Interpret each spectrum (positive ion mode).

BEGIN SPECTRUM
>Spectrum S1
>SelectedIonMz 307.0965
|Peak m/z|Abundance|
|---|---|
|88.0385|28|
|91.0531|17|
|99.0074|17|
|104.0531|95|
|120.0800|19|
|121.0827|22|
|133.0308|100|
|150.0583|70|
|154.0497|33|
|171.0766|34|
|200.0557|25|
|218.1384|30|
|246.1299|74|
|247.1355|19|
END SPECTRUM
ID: Ion C11H19N2O6S+, likely [M+H]+ of C11H18N2O6S; structure open. This scan alone may not settle the call. Confidence 0.71. Retention 0.9 min.
Ranked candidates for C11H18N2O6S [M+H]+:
- 0.15 CSCCC(NC(=O)C(CC(=O)O)NC(C)=O)C(=O)O
- 0.85 something else

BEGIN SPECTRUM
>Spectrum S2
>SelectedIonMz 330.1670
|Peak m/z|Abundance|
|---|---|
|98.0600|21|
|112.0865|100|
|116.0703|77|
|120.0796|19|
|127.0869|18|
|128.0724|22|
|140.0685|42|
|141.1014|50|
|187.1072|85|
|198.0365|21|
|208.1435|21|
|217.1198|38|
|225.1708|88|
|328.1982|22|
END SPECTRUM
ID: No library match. No confident formula. Mass differences fit C8H13NO5 to 127.0869. Fragments with one fitting formula: 127.0869 C6H11N2O+, 116.0703 C5H10NO2+, 112.0865 C5H10N3+. Retention 1.0 min.

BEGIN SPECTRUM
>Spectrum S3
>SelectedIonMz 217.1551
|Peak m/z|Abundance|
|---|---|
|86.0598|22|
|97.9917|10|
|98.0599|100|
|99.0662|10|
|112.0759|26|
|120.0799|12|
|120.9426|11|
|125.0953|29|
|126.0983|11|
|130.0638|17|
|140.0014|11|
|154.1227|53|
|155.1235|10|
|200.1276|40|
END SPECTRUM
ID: Assigned ions: 200.1276 C10H18NO3+, 154.1227 C9H16NO+, 125.0953 C8H13O+, 112.0759 C6H10NO+, 98.0599 C5H8NO+, 86.0598 C4H8NO+. Ion C10H21N2O3+, likely [M+H]+ of C10H20N2O3; structure open. Confidence 0.85. Retention 1.1 min.

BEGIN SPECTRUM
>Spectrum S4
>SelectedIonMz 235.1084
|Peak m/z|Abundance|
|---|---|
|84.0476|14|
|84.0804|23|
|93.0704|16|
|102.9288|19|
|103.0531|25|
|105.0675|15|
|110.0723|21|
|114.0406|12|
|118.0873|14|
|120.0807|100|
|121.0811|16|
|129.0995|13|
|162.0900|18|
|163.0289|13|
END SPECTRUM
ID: Ion C12H15N2O3+, likely [M+H]+ of C12H14N2O3; structure open. Confidence 0.78. Retention 1.1 min.

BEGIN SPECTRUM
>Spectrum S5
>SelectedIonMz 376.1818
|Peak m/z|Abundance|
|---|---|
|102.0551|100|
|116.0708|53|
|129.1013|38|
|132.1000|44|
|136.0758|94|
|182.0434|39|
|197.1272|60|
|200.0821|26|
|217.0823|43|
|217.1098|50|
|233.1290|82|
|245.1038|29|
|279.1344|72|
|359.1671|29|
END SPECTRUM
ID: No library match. No confident formula. Fragments with one fitting formula: 136.0758 C8H10NO+, 116.0708 C5H10NO2+, 102.0551 C4H8NO2+. Retention 1.2 min.

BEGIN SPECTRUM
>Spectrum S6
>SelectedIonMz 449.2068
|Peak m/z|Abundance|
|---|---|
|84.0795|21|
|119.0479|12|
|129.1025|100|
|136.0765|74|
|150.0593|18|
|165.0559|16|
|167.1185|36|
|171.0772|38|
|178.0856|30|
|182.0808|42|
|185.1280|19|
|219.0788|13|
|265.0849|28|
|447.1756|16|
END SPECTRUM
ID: Ion C18H33N4O7S+, likely [M+H]+ of C18H32N4O7S; structure open. Confidence 0.76. Retention 1.2 min.

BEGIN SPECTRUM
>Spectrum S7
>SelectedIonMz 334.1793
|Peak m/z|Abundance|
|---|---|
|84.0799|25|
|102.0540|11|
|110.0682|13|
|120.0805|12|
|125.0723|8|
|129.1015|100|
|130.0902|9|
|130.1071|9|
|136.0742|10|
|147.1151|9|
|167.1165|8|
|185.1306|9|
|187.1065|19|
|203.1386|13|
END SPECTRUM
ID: Main product ions: 203.1386 C9H19N2O3+, 187.1065 C8H15N2O3+, 129.1015 C6H13N2O+, 84.0799 C5H10N+. Best ion formula, uncertain: C14H28N3O4S+. Confidence 0.59. Retention 1.2 min.

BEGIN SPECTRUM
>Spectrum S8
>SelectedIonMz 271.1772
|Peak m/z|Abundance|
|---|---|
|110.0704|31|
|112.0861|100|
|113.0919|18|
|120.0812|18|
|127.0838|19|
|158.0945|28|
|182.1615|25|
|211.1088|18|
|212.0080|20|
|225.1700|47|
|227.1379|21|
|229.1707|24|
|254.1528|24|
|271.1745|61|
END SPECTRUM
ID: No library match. Formula candidates: C12H23N4O3+ 0.88. The first would be C12H22N4O3 as [M+H]+. Fragments with one fitting formula: 120.0812 C8H10N+, 112.0861 C5H10N3+, 110.0704 C5H8N3+. Retention 1.4 min.

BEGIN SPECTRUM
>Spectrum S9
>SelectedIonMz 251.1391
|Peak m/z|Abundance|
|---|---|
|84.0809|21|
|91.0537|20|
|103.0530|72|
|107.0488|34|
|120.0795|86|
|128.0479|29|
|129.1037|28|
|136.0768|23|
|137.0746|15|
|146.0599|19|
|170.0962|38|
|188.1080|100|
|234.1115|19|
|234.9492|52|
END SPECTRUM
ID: Best ion formula, uncertain: C13H19N2O3+. Retention 1.4 min.

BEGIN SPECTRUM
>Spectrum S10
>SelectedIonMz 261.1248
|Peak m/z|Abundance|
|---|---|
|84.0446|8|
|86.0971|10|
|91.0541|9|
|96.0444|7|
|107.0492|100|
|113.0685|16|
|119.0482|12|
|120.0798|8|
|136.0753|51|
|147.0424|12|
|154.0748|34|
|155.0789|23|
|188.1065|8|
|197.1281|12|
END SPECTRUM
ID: [M+H]+ of C14H16N2O3; probably cyclo(tyrosyl-prolyl), O=C1NC(Cc2ccc(O)cc2)C(=O)N2CCCC12 or a near isomer. Class: Carboxylic acids and derivatives. Confidence 0.80. Retention 1.4 min.
Ranked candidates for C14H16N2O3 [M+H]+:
- 0.80 cyclo(tyrosyl-prolyl), O=C1NC(Cc2ccc(O)cc2)C(=O)N2CCCC12
- 0.20 something else

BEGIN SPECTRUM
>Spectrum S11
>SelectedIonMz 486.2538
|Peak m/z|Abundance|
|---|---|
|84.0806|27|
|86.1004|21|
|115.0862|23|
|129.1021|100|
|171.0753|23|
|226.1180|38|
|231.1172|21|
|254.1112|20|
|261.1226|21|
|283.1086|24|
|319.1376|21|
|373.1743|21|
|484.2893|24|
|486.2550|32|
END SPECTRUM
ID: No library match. Formula candidates: C25H36N5O3S+ 0.13. Fragments with one fitting formula: 115.0862 C5H11N2O+, 84.0806 C5H10N+. Retention 1.4 min.

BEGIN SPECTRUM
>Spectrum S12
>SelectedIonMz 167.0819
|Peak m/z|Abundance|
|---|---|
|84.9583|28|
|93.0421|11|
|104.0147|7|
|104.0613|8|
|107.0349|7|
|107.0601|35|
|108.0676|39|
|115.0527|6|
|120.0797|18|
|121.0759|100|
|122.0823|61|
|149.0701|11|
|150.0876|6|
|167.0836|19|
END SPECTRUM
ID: Assigned ions: 121.0759 C7H9N2+, 107.0601 C6H7N2+. Ion C8H11N2O2+, likely [M+H]+ of C8H10N2O2; structure open. Confidence 0.85. Retention 1.4 min.
Ranked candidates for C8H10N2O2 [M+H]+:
- 0.14 5,7,8,9-tetrahydrooxepino[3,4-b]pyrazin-8-ol, OC1COCc2nccnc2C1
- 0.86 something else

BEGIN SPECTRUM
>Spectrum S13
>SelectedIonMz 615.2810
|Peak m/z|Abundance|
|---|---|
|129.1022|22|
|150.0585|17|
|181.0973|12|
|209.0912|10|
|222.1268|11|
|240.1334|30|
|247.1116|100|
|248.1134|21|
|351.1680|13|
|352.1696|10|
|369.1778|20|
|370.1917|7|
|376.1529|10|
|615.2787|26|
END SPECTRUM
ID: Assigned ions: 240.1334 C11H18N3O3+, 181.0973 C9H13N2O2+, 150.0585 C5H12NO2S+, 129.1022 C6H13N2O+. Ion C26H43N6O9S+, likely [M+H]+ of C26H42N6O9S; structure open. Confidence 0.89. Retention 1.4 min.
Ranked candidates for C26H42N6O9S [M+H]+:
- 0.23 CSCCC(NC(=O)C1CCCN1C(=O)C(CCC(=O)O)NC(=O)C(CCCCN)NC(=O)C1CCC(=O)N1)C(=O)O (in silico)
- 0.77 something else

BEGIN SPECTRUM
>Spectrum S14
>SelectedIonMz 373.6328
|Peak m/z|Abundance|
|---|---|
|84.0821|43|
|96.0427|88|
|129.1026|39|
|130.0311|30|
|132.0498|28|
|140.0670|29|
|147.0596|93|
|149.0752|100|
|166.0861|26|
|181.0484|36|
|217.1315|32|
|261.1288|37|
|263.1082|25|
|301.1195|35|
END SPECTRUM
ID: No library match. No confident formula. Fragments with one fitting formula: 129.1026 C6H13N2O+. Retention 1.4 min.

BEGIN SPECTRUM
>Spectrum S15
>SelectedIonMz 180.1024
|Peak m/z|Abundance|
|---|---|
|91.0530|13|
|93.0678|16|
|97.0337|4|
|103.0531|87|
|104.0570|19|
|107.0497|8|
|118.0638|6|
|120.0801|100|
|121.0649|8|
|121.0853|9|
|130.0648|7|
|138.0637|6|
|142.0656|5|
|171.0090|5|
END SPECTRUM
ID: The ion is C10H14NO2+. This scan alone may not settle the call. Retention 1.5 min.

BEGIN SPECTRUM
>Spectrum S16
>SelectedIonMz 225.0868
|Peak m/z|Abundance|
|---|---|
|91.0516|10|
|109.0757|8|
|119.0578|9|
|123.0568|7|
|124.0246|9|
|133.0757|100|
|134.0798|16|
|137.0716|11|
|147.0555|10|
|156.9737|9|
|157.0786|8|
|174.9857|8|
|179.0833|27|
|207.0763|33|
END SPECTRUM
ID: Fragment formulas: 207.0763 C10H11N2O3+, 147.0555 C8H7N2O+, 137.0716 C7H9N2O+, 133.0757 C8H9N2+, 109.0757 C6H9N2+. Ion C10H13N2O4+, likely [M+H]+ of C10H12N2O4; structure open. Confidence 0.82. Retention 1.5 min.
Ranked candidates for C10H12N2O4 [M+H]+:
- 0.38 3-[5-(2-carboxyethyl)pyrazin-2-yl]propanoic acid, O=C(O)CCc1cnc(CCC(=O)O)cn1
- 0.62 something else

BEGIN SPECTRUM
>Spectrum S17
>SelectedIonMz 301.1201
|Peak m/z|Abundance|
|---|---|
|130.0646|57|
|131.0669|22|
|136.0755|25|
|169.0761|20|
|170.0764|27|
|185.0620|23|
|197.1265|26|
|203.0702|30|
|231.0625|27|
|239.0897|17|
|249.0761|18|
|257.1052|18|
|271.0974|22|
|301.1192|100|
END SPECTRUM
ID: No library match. No confident formula. Fragments with one fitting formula: 130.0646 C9H8N+. Retention 1.6 min.

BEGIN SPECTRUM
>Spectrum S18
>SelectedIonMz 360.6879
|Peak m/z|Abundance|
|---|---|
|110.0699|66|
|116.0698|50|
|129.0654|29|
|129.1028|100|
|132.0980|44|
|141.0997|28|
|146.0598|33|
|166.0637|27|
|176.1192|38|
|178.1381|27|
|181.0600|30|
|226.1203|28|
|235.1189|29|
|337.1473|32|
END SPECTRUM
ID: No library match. No confident formula. Fragments with one fitting formula: 129.1028 C6H13N2O+, 129.0654 C5H9N2O2+, 116.0698 C5H10NO2+. Retention 1.8 min.

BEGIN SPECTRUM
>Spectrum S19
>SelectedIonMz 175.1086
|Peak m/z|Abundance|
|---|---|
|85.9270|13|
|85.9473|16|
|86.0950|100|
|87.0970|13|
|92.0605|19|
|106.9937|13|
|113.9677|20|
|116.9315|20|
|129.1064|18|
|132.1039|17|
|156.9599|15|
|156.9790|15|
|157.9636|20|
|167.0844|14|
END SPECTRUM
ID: The ion is C7H15N2O3+. This scan alone may not settle the call. Some main peaks are unassigned, so the spectrum may be mixed. Retention 1.8 min.

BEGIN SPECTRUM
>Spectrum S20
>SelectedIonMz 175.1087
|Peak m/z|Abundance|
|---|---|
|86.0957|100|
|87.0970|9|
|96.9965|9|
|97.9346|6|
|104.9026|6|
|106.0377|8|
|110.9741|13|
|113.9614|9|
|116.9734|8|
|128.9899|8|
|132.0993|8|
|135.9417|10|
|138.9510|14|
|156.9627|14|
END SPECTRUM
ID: The ion is C7H15N2O3+. This scan alone may not settle the call. Confidence 0.93. Retention 1.8 min.

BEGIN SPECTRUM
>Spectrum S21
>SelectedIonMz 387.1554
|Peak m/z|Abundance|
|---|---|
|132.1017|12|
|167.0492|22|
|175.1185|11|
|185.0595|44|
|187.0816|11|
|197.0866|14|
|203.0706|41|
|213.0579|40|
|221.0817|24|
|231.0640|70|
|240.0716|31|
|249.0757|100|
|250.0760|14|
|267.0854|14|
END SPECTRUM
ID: Best ion formula, uncertain: C20H23N2O6+. Confidence 0.52. Retention 1.9 min.

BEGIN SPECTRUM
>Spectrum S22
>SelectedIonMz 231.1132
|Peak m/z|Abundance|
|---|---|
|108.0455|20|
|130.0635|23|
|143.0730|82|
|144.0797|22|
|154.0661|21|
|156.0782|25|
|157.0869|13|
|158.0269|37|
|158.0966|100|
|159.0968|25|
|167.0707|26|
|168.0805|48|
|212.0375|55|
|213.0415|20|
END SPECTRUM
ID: The ion is C13H15N2O2+. This scan alone may not settle the call. Retention 1.9 min.

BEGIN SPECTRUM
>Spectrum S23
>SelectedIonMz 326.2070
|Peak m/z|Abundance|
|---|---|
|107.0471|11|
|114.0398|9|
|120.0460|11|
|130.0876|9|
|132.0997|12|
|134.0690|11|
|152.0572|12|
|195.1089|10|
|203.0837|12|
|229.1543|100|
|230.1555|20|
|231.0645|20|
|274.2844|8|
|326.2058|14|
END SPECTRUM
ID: Ion C16H28N3O4+, likely [M+H]+ of C16H27N3O4; structure open. This scan alone may not settle the call. Confidence 0.81. Retention 1.9 min.
Ranked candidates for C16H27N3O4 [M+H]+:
- 0.15 Pro-Pro-Ile, CCC(C)C(NC(=O)C1CCCN1C(=O)C1CCCN1)C(=O)O
- 0.14 Pro-Pro-Leu, CC(C)CC(NC(=O)C1CCCN1C(=O)C1CCCN1)C(=O)O
- 0.06 CC(C)C(NC(=O)C1CCN(C(=O)C2CCCN2)CC1)C(=O)O
- 0.65 something else

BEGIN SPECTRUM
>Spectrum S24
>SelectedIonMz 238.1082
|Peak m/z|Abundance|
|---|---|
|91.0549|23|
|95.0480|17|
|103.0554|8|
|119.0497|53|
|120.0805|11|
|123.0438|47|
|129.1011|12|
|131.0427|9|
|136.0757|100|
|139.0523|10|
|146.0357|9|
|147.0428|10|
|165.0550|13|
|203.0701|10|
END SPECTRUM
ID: Fragment formulas: 136.0757 C8H10NO+, 123.0438 C7H7O2+, 119.0497 C8H7O+, 91.0549 C7H7+. Ion C12H16NO4+, likely [M+H]+ of C12H15NO4; structure open. Confidence 0.73. Retention 2.0 min.

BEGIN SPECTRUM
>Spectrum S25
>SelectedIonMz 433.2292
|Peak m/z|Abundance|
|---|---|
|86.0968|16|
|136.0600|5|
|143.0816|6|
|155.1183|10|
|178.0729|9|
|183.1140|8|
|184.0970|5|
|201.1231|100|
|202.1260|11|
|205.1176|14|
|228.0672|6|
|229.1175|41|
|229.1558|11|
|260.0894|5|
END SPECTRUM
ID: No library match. No confident formula. Fragments with one fitting formula: 155.1183 C8H15N2O+, 86.0968 C5H12N+. Retention 2.1 min.

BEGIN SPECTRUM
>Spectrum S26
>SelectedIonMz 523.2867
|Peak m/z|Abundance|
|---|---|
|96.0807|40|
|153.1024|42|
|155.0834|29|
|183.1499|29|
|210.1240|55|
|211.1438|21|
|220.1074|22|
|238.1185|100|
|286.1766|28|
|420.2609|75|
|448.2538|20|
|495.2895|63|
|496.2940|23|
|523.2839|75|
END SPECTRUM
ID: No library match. No confident formula. Mass differences fit CO to 495.2895, C2H5NO2 to 448.2538. Fragments with one fitting formula: 153.1024 C8H13N2O+, 96.0807 C6H10N+. Retention 2.1 min.

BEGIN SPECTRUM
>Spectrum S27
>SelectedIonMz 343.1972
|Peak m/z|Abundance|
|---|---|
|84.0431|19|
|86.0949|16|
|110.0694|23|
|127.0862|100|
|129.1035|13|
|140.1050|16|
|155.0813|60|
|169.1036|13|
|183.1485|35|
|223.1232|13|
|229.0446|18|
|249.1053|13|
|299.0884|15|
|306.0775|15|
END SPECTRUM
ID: Best ion formula, uncertain: C15H27N4O5+. This scan alone may not settle the call. Confidence 0.81. Retention 2.2 min.

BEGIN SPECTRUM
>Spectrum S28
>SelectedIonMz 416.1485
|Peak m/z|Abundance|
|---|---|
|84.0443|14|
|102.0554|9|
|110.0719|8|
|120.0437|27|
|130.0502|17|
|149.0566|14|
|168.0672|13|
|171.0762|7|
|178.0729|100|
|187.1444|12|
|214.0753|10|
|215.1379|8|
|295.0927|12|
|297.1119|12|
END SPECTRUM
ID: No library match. No confident formula. Fragments with one fitting formula: 130.0502 C5H8NO3+, 102.0554 C4H8NO2+, 84.0443 C4H6NO+. Retention 2.2 min.

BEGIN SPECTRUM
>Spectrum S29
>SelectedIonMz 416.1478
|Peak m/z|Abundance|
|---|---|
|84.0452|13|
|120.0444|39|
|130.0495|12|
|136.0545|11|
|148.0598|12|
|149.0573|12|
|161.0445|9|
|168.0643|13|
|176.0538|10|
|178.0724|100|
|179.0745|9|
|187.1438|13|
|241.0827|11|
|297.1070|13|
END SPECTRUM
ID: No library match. Formula candidates: C17H26N3O7S+ 0.10. Fragments with one fitting formula: 130.0495 C5H8NO3+, 84.0452 C4H6NO+. Retention 2.2 min.

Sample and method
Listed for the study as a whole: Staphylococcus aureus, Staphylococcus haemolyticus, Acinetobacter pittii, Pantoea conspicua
Acquired on: maXis
Preparation in this study: 50% MeOH extraction of bacterial isolates; C18 reversed-phase UHPLC, Bruker maXis Impact QTOF, positive mode LC-MS/MS, 5 uL injection.
Material: bacterial isolate extract
Extract: 50% methanol
Method: C18 reversed phase, positive mode, maXis Impact
Title: Metabolome vs Metagenome Project
